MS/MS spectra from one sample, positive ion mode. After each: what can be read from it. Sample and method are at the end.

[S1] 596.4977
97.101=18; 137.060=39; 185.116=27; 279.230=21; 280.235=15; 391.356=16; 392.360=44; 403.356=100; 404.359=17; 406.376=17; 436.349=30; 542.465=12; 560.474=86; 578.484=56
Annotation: Mass differences fit H2O to 578.484, 2 H2O to 560.474, 3 H2O to 542.465. By mass alone: 97.101 C7H13+. Elutes at 31.0 min.

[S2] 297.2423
55.055=46 (C4H7+); 67.055=70 (C5H7+); 69.070=54 (C5H9+); 81.070=100 (C6H9+); 83.086=31 (C6H11+); 93.070=22 (C7H9+); 95.086=81 (C7H11+); 97.101=40 (C7H13+); 107.086=27 (C8H11+); 109.102=60 (C8H13+); 123.117=20 (C9H15+); 125.095=24 (C8H13O+); 135.116=29 (C10H15+); 279.231=22 (C18H31O2+ (loss of H2O))
Annotation: Tentatively the lipid FA 18:1;O2 (C18H34O4, [M+H-H2O]+). Confidence 0.54. Elutes at 31.0 min.

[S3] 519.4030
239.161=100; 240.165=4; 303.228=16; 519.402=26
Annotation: Ranked ion formulas (unconfirmed): C27H55N2O7+ 0.09. Elutes at 31.1 min.

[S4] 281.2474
43.055=36 (C3H7+); 55.054=60 (C4H7+); 57.070=100 (C4H9+); 67.054=37 (C5H7+); 69.070=83 (C5H9+); 71.086=60 (C5H11+); 81.070=69 (C6H9+); 83.085=54 (C6H11+); 85.101=15 (C6H13+); 93.070=15 (C7H9+); 95.086=55 (C7H11+); 97.101=48 (C7H13+); 107.085=17 (C8H11+); 109.101=35 (C8H13+)
Annotation: Composition C18H33O2+; not identified further. Likely class: Fatty Acyls. Confidence 1.00. Elutes at 31.1 min.

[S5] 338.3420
55.054=36 (C4H7+); 57.070=84 (C4H9+); 69.070=81 (C5H9+); 71.086=57 (C5H11+); 81.070=39 (C6H9+); 83.086=100 (C6H11+); 95.086=46 (C7H11+); 97.101=95 (C7H13+); 100.075=31 (C5H10NO+); 109.101=30 (C8H13+); 111.117=48 (C8H15+); 135.117=33 (C10H15+); 149.132=28 (C11H17+); 338.341=34 (C22H44NO+ precursor)
Annotation: Ion C22H44NO+, likely [M+H]+ of C22H43NO; structure open. Likely class: Fatty Acyls. Confidence 0.93. Elutes at 31.2 min.

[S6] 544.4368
46.065=4 (C2H8N+); 70.065=7 (C4H8N+); 104.107=15 (C5H14NO+); 116.071=81 (C5H10NO2+); 117.073=7; 165.090=100 (C10H13O2+); 166.095=4; 184.072=26 (C9H12O4+•); 247.165=7; 265.177=19; 321.238=11; 322.238=4 (C19H32NO3+); 485.265=4; 526.460=4
Annotation: Best ion formula, uncertain: C34H58NO4+. Confidence 0.76. Elutes at 31.2 min.

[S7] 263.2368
43.055=22 (C3H7+); 57.070=45 (C4H9+); 67.055=37 (C5H7+); 81.070=97 (C6H9+); 93.070=32 (C7H9+); 95.086=100 (C7H11+); 107.085=38 (C8H11+); 109.101=46 (C8H13+); 119.085=25 (C9H11+); 121.101=34 (C9H13+); 123.117=22 (C9H15+); 133.100=29 (C10H13+); 161.132=24 (C12H17+); 263.238=26 (C18H31O+ precursor)
Annotation: Composition C18H31O+; not identified further. Likely class: Fatty Acyls. Confidence 1.00. Elutes at 31.2 min.

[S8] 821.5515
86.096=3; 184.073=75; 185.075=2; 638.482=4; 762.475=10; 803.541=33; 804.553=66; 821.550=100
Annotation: Best ion formula, uncertain: C44H80NNaO9P+. Likely class: Glycerophospholipids. What was isolated is the M+1 isotope of that ion. Confidence 0.85. Elutes at 31.3 min.

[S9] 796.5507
184.073=76 (C5H15NO4P+); 778.539=100 (C44H77NO8P+ (loss of H2O)); 779.540=11; 796.548=25 (C44H79NO9P+ precursor)
Annotation: Ion C44H79NO9P+, likely [M+H]+ of C44H78NO9P; structure open. Confidence 0.75. Elutes at 31.4 min.

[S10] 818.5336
86.096=4 (C5H12N+); 184.072=6; 635.461=8; 759.454=19 (C41H69NaO9P+ (loss of C3H9N)); 760.458=2; 800.575=1; 818.530=100 (C44H78NNaO9P+ precursor)
Annotation: Tentatively the lipid PC 36:5;O (C44H78NO9P, [M+Na]+). Another ion of the same compound would help confirm this. Confidence 0.66. Elutes at 31.4 min.

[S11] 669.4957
46.065=3 (C2H8N+); 86.096=8 (C5H12N+); 146.980=2; 184.072=3; 486.430=20; 487.426=2; 610.420=56 (C32H62NNaO6P+ (loss of C3H9N)); 611.426=2; 669.491=100 (C35H71N2NaO6P+ precursor)
Annotation: Tentatively the lipid SM 30:1;O2 (C35H71N2O6P, [M+Na]+). Confidence 0.51. Elutes at 31.5 min.

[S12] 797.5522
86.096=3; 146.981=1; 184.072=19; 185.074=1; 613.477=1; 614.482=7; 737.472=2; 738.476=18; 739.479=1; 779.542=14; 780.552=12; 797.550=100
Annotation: Mass differences fit H2O to 779.542, C3H9N to 738.476. By mass alone: 86.096 C5H12N+. Elutes at 31.6 min.

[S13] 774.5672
184.073=68 (C5H15NO4P+); 756.556=100 (C42H79NO8P+ (loss of H2O)); 757.558=12; 774.564=3 (C42H81NO9P+ precursor)
Annotation: Ion C42H81NO9P+, likely [M+H]+ of C42H80NO9P; structure open. Likely class: Glycerophospholipids. Confidence 0.79. Elutes at 31.6 min.

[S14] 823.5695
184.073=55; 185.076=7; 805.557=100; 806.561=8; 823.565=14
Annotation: Probably PC 38:6;O, C46H80NO9P, as [M+H]+. What was isolated is the M+1 isotope of that ion. Confidence 0.76. Elutes at 31.6 min.

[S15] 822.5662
184.073=69 (C5H15NO4P+); 804.555=100 (C46H79NO8P+ (loss of H2O)); 805.556=12; 822.562=28 (C46H81NO9P+ precursor)
Annotation: Probably PC 38:6;O, C46H80NO9P, as [M+H]+. Confidence 0.82. Elutes at 31.6 min.

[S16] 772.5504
86.096=3 (C5H12N+); 184.072=62 (C5H15NO4P+); 772.547=100 (C42H79NO9P+ precursor)
Annotation: Probably PC 34:3;O, C42H78NO9P, as [M+H]+. Confidence 0.86. Elutes at 31.7 min.

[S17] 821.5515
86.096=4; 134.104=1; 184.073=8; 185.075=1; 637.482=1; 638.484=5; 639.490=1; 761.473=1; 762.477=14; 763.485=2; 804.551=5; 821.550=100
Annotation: Probably PC 36:4;O, C44H80NO9P, as [M+Na]+. What was isolated is the M+1 isotope of that ion. Confidence 0.81. Elutes at 31.9 min.

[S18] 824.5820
184.073=67 (C5H15NO4P+); 806.569=100 (C46H81NO8P+ (loss of H2O)); 807.572=13; 824.577=31 (C46H83NO9P+ precursor)
Annotation: Probably PC 38:5;O, C46H82NO9P, as [M+H]+. Confidence 0.88. Elutes at 32.0 min.

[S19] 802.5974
184.073=69 (C5H15NO4P+); 784.585=100 (C44H83NO8P+ (loss of H2O)); 785.586=11; 802.592=6 (C44H85NO9P+ precursor)
Annotation: Ion C44H85NO9P+, likely [M+H]+ of C44H84NO9P; structure open. Likely class: Glycerophospholipids. Confidence 0.80. Elutes at 32.1 min.

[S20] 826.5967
184.073=50 (C5H15NO4P+); 808.585=100 (C46H83NO8P+ (loss of H2O)); 809.587=11; 826.591=4 (C46H85NO9P+ precursor)
Annotation: Ion C46H85NO9P+, likely [M+H]+ of C46H84NO9P; structure open. Likely class: Glycerophospholipids. Confidence 0.85. Elutes at 32.1 min.

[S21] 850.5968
184.072=63 (C5H15NO4P+); 832.583=100 (C48H83NO8P+ (loss of H2O)); 833.587=12; 850.593=24 (C48H85NO9P+ precursor)
Annotation: Probably PC 40:6;O, C48H84NO9P, as [M+H]+. Confidence 0.87. Elutes at 32.2 min.

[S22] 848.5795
57.069=12 (C4H9+); 71.072=6; 71.100=2; 184.071=18; 184.107=1; 186.220=10; 205.093=3; 575.504=7; 577.511=8; 665.517=6; 789.500=34 (C43H75NaO9P+ (loss of C3H9N)); 825.230=4; 848.577=100 (C46H84NNaO9P+ precursor)
Annotation: Probably PC 38:4;O, C46H84NO9P, as [M+Na]+. Confidence 0.73. Elutes at 32.2 min.

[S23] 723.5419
86.096=8 (C5H12N+); 146.981=1; 540.474=12; 541.477=1; 664.467=30 (C36H68NNaO6P+ (loss of C3H9N)); 665.470=3; 723.541=100 (C39H77N2NaO6P+ precursor)
Annotation: Tentatively the lipid SM 34:2;O2 (C39H77N2O6P, [M+Na]+). Confidence 0.54. Elutes at 32.2 min.

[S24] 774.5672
184.073=100 (C5H15NO4P+); 774.563=96 (C42H81NO9P+ precursor)
Annotation: Ion C42H81NO9P+, likely [M+H]+ of C42H80NO9P; structure open. Likely class: Glycerophospholipids. Confidence 0.85. Elutes at 32.3 min.

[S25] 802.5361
86.096=10 (C5H12N+); 104.105=1; 133.099=1; 146.979=2; 184.072=13 (C9H12O4+•); 368.925=1; 480.469=1; 487.211=2; 619.469=9; 620.462=4; 743.293=1; 743.466=15; 744.472=3; 802.534=100 (C44H78NNaO8P+ precursor)
Annotation: Composition C44H78NNaO8P+; not identified further. Likely class: Glycerophospholipids. Confidence 0.96. Elutes at 32.7 min.

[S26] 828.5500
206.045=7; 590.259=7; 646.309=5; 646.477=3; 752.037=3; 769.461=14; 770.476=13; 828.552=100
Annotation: Best ion formula, uncertain: C46H80NNaO8P+. Elutes at 32.7 min.

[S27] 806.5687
184.072=100 (C5H15NO4P+); 806.569=85 (C46H81NO8P+ precursor)
Annotation: Ion C46H81NO8P+, likely [M+H]+ of C46H80NO8P; structure open. Likely class: Glycerophospholipids. Confidence 0.91. Elutes at 32.9 min.

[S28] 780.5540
107.086=1 (C8H11+); 118.122=14 (C6H16NO+); 146.981=2 (C2H5NaO4P+); 184.075=4 (C12H10NO+); 575.505=6; 597.481=5; 598.506=1; 721.478=11 (C39H71NaO8P+ (loss of C3H9N)); 722.465=3; 722.903=1; 725.242=1; 780.553=100 (C42H80NNaO8P+ precursor)
Annotation: Probably PC 34:2, C42H80NO8P, as [M+Na]+. Another ion of the same compound would help confirm this. Confidence 0.73. Elutes at 33.0 min.

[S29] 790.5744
60.054=30; 184.073=100 (C5H15NO4P+); 184.122=3; 790.575=66 (C46H81NO7P+ precursor)
Annotation: Best ion formula, uncertain: C46H81NO7P+. Likely class: Glycerophospholipids. Confidence 0.55. Elutes at 33.2 min.

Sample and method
Source: Homo sapiens
Acquired on: 6545 Q-TOF LC/MS
Project: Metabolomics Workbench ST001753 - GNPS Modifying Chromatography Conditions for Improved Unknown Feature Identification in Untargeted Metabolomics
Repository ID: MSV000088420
